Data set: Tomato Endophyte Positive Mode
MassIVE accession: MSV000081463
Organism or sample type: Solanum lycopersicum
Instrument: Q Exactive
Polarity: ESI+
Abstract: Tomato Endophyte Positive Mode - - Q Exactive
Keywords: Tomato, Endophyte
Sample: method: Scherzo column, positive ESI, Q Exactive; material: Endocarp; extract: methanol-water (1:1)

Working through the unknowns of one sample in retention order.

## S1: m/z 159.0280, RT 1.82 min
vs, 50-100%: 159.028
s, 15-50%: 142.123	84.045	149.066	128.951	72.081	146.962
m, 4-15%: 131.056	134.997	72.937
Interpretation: Likely inorganic or metal-containing ion. This scan alone may not settle the call.

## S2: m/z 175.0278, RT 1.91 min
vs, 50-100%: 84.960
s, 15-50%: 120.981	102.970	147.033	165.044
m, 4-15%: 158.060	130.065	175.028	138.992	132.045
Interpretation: Probably not a sample metabolite as such: calcium adduct ion, CaC5H11O4+.

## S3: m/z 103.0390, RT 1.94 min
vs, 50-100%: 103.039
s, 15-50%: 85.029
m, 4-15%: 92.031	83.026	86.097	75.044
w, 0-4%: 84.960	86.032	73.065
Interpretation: Losses from the precursor: H2O to 85.029, CO to 75.044. By mass alone: 85.029 C4H5O2+, 75.044 C3H7O2+. Formula: undetermined. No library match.
